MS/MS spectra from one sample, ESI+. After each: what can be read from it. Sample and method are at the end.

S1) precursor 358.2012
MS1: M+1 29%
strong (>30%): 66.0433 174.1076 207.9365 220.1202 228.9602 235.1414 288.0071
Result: Ion formula probably C21H28NO4+. A better scan would help confirm this. Retention 3.9 min. Energy setting: 23.

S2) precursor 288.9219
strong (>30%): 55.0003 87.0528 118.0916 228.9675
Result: Likely inorganic or metal-containing ion. A better scan would help confirm this. Retention 3.8 min. Energy setting: 23.

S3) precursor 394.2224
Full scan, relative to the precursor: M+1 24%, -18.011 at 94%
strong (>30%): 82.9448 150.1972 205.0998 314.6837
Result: Ion formula probably C21H32NO6+. This ion alone may not settle the call. Retention 3.8 min. Energy setting: 23.

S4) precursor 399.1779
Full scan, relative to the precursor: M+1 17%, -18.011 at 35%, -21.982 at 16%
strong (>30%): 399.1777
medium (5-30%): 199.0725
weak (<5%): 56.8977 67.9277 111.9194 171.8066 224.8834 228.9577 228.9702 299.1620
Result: Ion formula probably C21H28NaO6+. A better scan would help confirm this. Retention 3.7 min. Energy setting: 23.

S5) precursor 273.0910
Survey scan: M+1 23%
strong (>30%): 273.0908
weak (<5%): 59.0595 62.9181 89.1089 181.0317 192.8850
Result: Ion formula probably C19H13O2+. A better scan would help confirm this. Retention 3.8 min. Energy setting: 23.

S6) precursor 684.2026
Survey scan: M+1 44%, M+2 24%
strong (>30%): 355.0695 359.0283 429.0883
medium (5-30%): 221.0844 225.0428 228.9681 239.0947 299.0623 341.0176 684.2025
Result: Likely siloxane background ion. Retention 3.9 min. Energy setting: 23.

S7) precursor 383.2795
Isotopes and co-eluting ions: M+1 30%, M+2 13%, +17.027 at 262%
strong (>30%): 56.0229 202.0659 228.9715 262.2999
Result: Ion formula probably C22H39O5+. A better scan would help confirm this. Retention 3.8 min. Energy setting: 23.

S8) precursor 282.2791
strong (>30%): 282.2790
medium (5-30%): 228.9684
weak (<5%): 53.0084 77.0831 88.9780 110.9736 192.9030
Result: Ion formula probably C18H36NO+. The spectrum may be mixed. Retention 3.7 min. Energy setting: 23.

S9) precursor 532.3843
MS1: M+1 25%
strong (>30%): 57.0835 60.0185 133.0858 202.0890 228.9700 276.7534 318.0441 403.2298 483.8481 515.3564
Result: Ion formula probably C28H54NO8+. A better scan would help confirm this. Some main peaks are unassigned, so the spectrum may be mixed. Retention 3.8 min. Energy setting: 23.

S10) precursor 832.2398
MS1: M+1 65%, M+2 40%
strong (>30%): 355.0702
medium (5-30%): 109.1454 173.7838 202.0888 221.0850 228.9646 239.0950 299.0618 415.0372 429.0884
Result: Likely siloxane background ion. Retention 3.8 min. Energy setting: 23.

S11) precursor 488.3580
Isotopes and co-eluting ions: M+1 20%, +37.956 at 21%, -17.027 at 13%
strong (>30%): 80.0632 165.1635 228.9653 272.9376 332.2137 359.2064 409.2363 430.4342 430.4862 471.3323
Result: Ion formula probably C26H50NO7+. A better scan would help confirm this. Some main peaks are unassigned, so the spectrum may be mixed. Retention 3.7 min. Energy setting: 23.

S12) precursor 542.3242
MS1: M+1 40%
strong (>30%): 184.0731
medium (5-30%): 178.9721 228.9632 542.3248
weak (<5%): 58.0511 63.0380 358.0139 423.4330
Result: A weak lead: LPC 20:5, C28H48NO7P, [M+H]+. Retention 3.7 min. Energy setting: 23.
Assigned peaks: 542.3248: precursor; 184.0731: C5H15NO4P+

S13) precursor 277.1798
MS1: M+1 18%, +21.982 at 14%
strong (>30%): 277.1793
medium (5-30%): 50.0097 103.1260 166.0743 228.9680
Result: Ion formula probably C17H25O3+. A better scan would help confirm this. Retention 3.8 min. Energy setting: 23.

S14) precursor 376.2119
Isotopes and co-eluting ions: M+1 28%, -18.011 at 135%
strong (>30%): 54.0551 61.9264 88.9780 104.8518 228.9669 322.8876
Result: Ion formula probably C21H30NO5+. A better scan would help confirm this. Some main peaks are unassigned, so the spectrum may be mixed. Retention 3.8 min. Energy setting: 23.

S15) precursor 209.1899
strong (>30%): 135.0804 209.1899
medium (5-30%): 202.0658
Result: Ion formula C14H25O+; adduct and structure open. A better scan would help confirm this. The spectrum may be mixed. Retention 3.9 min. Energy setting: 23.

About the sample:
Sample origin: Homo sapiens
Acquired on: Thermo Orbitrap Exploris 240
Time: 24 hours post infection
Strain: HFF-hTERT fibroblasts
Treatment: HCMV infection (TB40/E-GFP)
Material: cultured fibroblast cells
Dataset: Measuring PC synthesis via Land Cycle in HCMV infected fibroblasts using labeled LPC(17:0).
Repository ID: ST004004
